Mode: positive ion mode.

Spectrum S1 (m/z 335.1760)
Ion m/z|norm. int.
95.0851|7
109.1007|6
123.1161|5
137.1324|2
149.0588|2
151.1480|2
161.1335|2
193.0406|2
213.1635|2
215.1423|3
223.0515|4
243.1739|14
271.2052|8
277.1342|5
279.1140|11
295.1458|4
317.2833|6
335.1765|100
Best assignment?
Precursor loses C4H8 to 279.1140. Small ions: 151.1480 C11H19+, 137.1324 C10H17+, 123.1161 C9H15+, 109.1007 C8H13+, 95.0851 C7H11+. Ranked ion formulas (unconfirmed): C20H28ClO2+, score 0.30. RT = 20.9 min

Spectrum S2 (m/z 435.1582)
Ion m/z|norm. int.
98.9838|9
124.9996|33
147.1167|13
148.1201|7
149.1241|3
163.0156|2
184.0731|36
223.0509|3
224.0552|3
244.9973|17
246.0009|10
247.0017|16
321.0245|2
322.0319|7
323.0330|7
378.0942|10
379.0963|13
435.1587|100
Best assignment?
Precursor loses C4H8 to 379.0963. Small ions: 147.1167 C11H15+. RT = 20.9 min

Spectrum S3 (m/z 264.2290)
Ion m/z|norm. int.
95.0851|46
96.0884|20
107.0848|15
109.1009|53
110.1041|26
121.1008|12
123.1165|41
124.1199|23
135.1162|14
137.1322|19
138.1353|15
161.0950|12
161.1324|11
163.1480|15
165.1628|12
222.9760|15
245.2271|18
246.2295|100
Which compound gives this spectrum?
No confident match or formula. RT = 21.0 min

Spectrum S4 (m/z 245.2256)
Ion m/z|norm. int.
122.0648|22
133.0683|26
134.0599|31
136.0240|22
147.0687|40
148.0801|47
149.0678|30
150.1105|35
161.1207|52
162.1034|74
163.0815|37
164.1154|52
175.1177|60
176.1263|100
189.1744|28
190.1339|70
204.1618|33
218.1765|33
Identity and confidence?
No confident match or formula. RT = 21.1 min

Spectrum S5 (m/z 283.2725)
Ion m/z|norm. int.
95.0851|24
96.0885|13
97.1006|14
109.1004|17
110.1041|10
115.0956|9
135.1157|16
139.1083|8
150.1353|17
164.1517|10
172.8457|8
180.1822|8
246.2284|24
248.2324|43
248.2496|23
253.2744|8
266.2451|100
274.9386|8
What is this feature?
Small ions: 109.1004 C8H13+, 97.1006 C7H13+, 95.0851 C7H11+. RT = 21.3 min

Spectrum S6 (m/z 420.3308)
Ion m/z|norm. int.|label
171.1376|45|C10H19O2+
266.2838|100|C18H36N+
Best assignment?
Tentative composition C22H46NO6+. RT = 21.7 min

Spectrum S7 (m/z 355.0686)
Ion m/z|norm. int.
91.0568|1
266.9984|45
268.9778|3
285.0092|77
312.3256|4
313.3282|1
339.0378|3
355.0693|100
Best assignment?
Reads as siloxane background ion. RT = 21.7 min

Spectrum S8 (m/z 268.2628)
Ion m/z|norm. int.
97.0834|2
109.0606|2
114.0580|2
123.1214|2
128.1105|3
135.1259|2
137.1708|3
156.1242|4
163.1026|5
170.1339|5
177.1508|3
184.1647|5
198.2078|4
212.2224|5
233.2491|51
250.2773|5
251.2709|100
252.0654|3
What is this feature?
The ion is C17H34NO+. This scan alone may not settle the call. Some main peaks are unassigned, so the spectrum may be mixed. RT = 21.8 min

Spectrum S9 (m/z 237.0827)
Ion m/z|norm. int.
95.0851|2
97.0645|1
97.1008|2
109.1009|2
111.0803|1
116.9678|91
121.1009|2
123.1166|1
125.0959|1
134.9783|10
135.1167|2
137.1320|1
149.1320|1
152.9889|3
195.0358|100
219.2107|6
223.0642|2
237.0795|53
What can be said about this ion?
Probably not a sample metabolite as such: calcium adduct ion, CaC8H21O3S+. RT = 22.0 min

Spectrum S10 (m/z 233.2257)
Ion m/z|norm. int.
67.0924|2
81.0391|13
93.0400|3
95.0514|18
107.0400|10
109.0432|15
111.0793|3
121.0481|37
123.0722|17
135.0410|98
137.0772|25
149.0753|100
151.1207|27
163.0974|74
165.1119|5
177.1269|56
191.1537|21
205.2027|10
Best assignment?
The ion is C17H29+. This scan alone may not settle the call. Some main peaks are unassigned, so the spectrum may be mixed. RT = 22.1 min

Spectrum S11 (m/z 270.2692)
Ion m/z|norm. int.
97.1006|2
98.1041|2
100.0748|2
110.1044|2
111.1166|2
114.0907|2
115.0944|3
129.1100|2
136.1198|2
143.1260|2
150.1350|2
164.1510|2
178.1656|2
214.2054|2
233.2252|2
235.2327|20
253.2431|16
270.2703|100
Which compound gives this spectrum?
Precursor loses NH3 to 253.2431, H2O + NH3 to 235.2327. RT = 22.1 min

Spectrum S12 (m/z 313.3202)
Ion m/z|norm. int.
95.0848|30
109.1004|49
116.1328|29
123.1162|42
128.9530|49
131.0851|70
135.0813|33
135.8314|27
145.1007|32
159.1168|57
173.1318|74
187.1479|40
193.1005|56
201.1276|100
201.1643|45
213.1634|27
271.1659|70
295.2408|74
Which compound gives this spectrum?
Tentative composition C19H41N2O+. This scan alone may not settle the call. RT = 22.2 min

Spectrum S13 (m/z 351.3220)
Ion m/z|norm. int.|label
95.0846|1|C7H11+
105.0326|1|
109.1011|2|C8H13+
123.0805|1|
123.1166|1|C9H15+
127.0069|1|
127.0722|5|
128.9526|1|
137.1330|1|C10H17+
151.1476|1|C11H19+
167.1040|1|C6H11N6+
191.1781|1|C14H23+
198.0379|1|
239.1974|14|C11H23N6+
249.8360|1|
333.2774|2|
333.3113|1|
351.3223|100|C19H39N6+ (precursor)
Identity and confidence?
Likely formula C19H38N6 ([M+H]+, ion C19H39N6+). This scan alone may not settle the call. RT = 22.4 min.
Structure candidates for C19H38N6 [M+H]+, most likely first: 0.13 CC(C)(C)CC(C)(C)Nc1nc(N)nc(NC(C)(C)CC(C)(C)C)n1 (in silico) | 0.87 something else

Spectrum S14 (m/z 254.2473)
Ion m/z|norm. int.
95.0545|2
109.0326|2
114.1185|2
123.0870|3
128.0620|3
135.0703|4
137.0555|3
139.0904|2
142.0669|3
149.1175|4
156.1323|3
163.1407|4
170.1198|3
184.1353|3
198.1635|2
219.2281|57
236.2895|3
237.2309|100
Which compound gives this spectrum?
The ion is C16H32NO+. This scan alone may not settle the call. Some main peaks are unassigned, so the spectrum may be mixed. RT = 22.5 min

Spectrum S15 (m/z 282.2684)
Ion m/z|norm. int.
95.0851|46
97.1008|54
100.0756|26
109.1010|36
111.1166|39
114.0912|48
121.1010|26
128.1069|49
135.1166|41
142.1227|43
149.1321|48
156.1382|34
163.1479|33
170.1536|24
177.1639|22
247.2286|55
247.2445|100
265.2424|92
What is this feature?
Precursor loses NH3 to 265.2424. RT = 22.5 min

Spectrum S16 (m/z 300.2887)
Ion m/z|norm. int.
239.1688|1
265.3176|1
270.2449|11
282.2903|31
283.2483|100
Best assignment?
The ion is C18H38NO2+. RT = 22.6 min

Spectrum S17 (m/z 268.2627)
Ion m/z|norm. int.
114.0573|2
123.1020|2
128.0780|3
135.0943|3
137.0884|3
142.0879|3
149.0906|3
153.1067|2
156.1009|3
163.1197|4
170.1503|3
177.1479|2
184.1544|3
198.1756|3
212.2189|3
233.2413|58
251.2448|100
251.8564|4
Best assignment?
The ion is C17H34NO+. This scan alone may not settle the call. Some main peaks are unassigned, so the spectrum may be mixed. RT = 22.8 min

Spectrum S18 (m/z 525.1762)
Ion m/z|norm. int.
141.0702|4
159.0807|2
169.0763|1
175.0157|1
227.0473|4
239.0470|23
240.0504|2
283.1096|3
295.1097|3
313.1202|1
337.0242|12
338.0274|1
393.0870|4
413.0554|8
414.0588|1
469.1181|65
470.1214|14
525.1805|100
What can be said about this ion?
Tentative composition C29H25F4N2O3+. This scan alone may not settle the call. RT = 23.1 min

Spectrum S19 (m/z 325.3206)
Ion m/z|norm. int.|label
93.0696|20|C7H9+
95.0850|43|C7H11+
97.1010|46|C7H13+
109.1007|66|C8H13+
111.1167|32|C8H15+
123.1168|100|C9H15+
139.1115|25|C9H15O+
149.1308|25|
151.1477|65|C11H19+
165.1635|34|C12H21+
169.1511|18|
191.1802|29|
266.9887|64|
279.2300|32|
307.2607|65|
307.3000|34|
Which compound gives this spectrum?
Tentative composition C20H41N2O+. This scan alone may not settle the call. RT = 23.3 min.
Structure candidates for C20H40N2O [M+H]+, most likely first: 0.04 [(Z)-nonadec-9-enyl]urea, CCCCCCCCCC=CCCCCCCCCNC(N)=O | 0.03 20-aminoicos-9-enamide, NCCCCCCCCCCC=CCCCCCCCC(N)=O | 0.93 something else

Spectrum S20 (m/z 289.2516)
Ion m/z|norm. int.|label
93.0696|6|C7H9+
95.0851|10|C7H11+
107.0851|9|C8H11+
109.1011|7|C8H13+
115.0536|5|C9H7+
121.1010|18|C9H13+
133.1010|4|C10H13+
135.1167|18|C10H15+
145.1006|5|C11H13+
149.1322|14|C11H17+
159.1167|5|C12H15+
163.1481|9|C12H19+
175.1479|4|C13H19+
177.1638|7|C13H21+
191.1792|6|C14H23+ loss of C6H10O
271.0519|10|
271.2416|22|C20H31+ loss of H2O
289.2522|100|C20H33O+ (precursor)
Which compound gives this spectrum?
Likely formula C20H34O2 ([M+H-H2O]+, ion C20H33O+). Class: Fatty Acyls. RT = 23.4 min

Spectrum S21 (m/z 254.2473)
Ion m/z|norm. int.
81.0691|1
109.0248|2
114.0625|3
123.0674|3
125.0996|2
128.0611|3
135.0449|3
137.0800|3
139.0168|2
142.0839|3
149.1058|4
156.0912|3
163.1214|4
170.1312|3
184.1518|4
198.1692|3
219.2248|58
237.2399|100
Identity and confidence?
The ion is C16H32NO+. This scan alone may not settle the call. Some main peaks are unassigned, so the spectrum may be mixed. RT = 23.6 min

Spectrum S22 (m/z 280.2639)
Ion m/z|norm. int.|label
95.0850|25|C7H11+
97.1007|41|C7H13+
100.0752|17|C5H10NO+
109.1008|22|C8H13+
111.1165|30|C8H15+
114.0910|31|C6H12NO+
121.1009|24|C9H13+
123.1165|15|C9H15+
125.0958|16|C8H13O+
128.1067|24|C7H14NO+
135.1166|34|C10H15+
142.1224|20|C8H16NO+
149.1322|33|C11H17+
156.1380|16|C9H18NO+
163.1478|23|C12H19+
177.1635|16|C13H21+
247.2423|100|
265.2528|90|
Which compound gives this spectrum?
The ion is C18H34NO+. RT = 23.6 min

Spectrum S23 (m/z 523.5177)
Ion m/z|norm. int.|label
104.1065|5|C5H14NO+
159.8836|4|
175.9491|4|
184.0726|16|
194.2141|4|
256.2626|91|C16H34NO+
268.2628|100|C17H34NO+
395.3799|7|
426.8279|3|
446.4119|4|
What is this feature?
Likely formula C33H66N2O2 ([M+H]+, ion C33H67N2O2+). Class: Fatty Acyls. RT = 23.7 min.
Structure candidates for C33H66N2O2 [M+H]+, most likely first: 0.48 N-[(hexadecanoylamino)methyl]hexadecanamide, CCCCCCCCCCCCCCCC(=O)NCNC(=O)CCCCCCCCCCCCCCC | 0.52 something else

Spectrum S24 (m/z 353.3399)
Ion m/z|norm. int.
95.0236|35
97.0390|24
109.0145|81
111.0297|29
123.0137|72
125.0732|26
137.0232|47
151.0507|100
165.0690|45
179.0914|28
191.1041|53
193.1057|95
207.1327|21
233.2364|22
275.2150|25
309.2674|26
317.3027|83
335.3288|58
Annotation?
The ion is C23H45O2+. This scan alone may not settle the call. Some main peaks are unassigned, so the spectrum may be mixed. RT = 23.7 min

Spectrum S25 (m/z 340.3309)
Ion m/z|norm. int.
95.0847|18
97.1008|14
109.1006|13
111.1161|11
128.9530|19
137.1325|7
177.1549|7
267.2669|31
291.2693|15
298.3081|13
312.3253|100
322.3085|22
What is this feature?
Ranked ion formulas (unconfirmed): C20H42N3O+, score 0.60. Top candidate: [M+H]+ of C20H41N3O. Under C20H42N3O+: fragment formulas: 267.2669 C18H35O+, 137.1325 C10H17+, 111.1161 C8H15+, 109.1006 C8H13+, 97.1008 C7H13+, 95.0847 C7H11+. RT = 24.3 min

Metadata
Organism or sample type: Homo sapiens
MS platform: LTQ Orbitrap Velos
Run details: treatment: MERS-CoV delta16 mutant infection; time: 12 hours; method: lipidomics, positive mode; material: Calu-3 2B4 cells
Study: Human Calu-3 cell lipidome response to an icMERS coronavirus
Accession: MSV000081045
